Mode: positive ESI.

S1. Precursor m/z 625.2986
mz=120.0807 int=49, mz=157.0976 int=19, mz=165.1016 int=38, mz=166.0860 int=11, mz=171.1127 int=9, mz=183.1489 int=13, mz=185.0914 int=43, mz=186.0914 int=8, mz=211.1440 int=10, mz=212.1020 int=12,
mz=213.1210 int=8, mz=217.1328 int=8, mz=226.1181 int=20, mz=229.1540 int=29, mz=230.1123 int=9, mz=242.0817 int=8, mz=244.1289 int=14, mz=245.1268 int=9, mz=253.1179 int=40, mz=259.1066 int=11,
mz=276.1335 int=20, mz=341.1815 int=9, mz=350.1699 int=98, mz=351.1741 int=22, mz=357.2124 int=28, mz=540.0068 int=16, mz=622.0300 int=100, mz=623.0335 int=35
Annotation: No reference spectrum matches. No formula scored well. By mass alone: 120.0807 C8H10N+. Commonly read as 120.0807 (phenylalanine immonium), though other structures fit. tR 271 s.

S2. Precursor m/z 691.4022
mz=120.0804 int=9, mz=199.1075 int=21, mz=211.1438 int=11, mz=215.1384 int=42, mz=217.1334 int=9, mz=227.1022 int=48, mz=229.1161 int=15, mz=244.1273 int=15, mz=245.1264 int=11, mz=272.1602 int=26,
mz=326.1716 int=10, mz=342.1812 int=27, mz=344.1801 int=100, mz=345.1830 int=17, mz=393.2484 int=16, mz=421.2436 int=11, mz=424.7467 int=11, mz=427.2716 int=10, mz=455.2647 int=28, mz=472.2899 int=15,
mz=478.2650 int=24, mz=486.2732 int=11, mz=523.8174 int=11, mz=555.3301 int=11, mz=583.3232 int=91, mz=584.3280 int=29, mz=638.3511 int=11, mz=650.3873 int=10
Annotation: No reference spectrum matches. No formula scored well. By mass alone: 120.0804 C8H10N+. tR 329 s.

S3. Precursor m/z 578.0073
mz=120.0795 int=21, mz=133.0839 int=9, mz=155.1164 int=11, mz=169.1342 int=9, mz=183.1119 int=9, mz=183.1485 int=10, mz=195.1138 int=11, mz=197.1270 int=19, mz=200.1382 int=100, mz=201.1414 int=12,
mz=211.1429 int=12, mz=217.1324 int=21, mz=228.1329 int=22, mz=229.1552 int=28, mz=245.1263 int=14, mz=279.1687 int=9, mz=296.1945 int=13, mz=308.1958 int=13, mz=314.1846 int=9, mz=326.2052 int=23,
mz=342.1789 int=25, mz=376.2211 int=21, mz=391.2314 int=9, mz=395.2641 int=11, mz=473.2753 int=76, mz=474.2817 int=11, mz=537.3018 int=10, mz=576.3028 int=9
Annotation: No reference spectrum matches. No formula scored well. tR 332 s.

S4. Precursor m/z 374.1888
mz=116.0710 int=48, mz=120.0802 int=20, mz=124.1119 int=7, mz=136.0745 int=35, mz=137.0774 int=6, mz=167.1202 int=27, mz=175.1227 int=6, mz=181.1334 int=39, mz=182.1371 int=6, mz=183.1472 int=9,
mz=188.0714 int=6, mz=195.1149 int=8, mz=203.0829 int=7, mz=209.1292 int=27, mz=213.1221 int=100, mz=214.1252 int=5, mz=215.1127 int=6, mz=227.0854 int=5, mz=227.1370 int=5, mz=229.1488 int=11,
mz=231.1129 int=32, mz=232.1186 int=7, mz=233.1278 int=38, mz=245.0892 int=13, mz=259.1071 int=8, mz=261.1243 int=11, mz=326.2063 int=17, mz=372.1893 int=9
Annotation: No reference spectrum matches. No formula scored well. By mass alone: 124.1119 C8H14N+, 120.0802 C8H10N+, 116.0710 C5H10NO2+. Commonly read as 120.0802 (phenylalanine immonium), though other structures fit. tR 360 s.

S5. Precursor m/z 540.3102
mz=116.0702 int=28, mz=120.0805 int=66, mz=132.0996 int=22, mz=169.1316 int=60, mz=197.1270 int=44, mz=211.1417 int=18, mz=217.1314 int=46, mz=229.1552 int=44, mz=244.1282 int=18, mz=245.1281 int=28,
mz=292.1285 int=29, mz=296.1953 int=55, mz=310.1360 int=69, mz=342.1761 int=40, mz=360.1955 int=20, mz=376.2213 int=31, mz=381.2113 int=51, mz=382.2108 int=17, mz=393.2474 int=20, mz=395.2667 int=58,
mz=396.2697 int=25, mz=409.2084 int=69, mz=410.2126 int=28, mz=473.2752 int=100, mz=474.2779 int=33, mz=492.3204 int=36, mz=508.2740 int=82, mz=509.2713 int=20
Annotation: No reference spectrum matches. No formula scored well. By mass alone: 120.0805 C8H10N+, 116.0702 C5H10NO2+. Commonly read as 120.0805 (phenylalanine immonium), though other structures fit. tR 373 s.

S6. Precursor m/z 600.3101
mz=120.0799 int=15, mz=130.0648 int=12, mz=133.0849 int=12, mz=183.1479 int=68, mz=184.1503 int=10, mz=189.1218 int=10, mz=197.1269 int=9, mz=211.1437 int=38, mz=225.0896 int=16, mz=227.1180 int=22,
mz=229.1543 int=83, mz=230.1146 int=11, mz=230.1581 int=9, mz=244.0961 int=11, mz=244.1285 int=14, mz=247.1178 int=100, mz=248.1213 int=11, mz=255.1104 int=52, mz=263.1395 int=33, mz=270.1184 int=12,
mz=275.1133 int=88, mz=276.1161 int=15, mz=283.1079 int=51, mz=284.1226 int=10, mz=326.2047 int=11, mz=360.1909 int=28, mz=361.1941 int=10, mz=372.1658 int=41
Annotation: Ion formula probably C29H42N7O7+. tR 377 s.
Peaks: 120.0799: C8H10N+; 130.0648: C9H8N+; 183.1479: C10H19N2O+; 189.1218: C8H17N2O3+; 197.1269: C10H17N2O2+; 211.1437: C11H19N2O2+; 225.0896: C15H13O2+; 227.1180: C14H15N2O+; 229.1543: C11H21N2O3+; 230.1146: C10H12N7+; 244.0961: C14H14NO3+; 263.1395: C14H19N2O3+; 270.1184: C10H16N5O4+; 283.1079: C16H15N2O3+; 284.1226: C12H18N3O5+; 372.1658: C18H22N5O4+

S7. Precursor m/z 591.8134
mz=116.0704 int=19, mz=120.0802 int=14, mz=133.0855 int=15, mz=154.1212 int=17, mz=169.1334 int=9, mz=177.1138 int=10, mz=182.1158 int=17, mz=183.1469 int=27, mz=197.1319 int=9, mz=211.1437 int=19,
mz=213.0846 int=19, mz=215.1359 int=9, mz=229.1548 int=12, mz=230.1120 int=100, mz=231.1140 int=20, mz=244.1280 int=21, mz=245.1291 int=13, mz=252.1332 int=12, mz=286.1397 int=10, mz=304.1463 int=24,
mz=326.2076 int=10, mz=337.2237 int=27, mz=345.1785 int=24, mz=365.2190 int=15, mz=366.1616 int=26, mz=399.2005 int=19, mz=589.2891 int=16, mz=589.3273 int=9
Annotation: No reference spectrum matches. No formula scored well. By mass alone: 169.1334 C9H17N2O+, 120.0802 C8H10N+, 116.0704 C5H10NO2+. tR 391 s.

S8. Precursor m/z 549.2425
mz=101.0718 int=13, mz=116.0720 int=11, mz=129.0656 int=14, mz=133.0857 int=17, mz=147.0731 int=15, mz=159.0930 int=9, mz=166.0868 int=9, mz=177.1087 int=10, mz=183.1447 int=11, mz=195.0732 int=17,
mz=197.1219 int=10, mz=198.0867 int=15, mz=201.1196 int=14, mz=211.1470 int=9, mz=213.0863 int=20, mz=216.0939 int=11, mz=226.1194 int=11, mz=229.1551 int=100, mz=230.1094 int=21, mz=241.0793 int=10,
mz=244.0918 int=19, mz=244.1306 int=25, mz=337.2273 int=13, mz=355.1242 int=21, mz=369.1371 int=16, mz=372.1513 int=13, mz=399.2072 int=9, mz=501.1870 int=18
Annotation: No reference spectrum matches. No formula scored well. By mass alone: 166.0868 C9H12NO2+, 133.0857 C6H13O3+. Commonly read as 133.0857 (polyethylene glycol unit), though other structures fit. tR 402 s.

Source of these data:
Organism: Staphylococcus aureus
Mass spectrometer: maXis
Strain: JE2
Method: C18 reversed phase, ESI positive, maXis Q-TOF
Setting: anaerobic culture
Material: culture supernatant XAD16 extract
Treatment: monoculture
Medium: BHI liquid medium
Data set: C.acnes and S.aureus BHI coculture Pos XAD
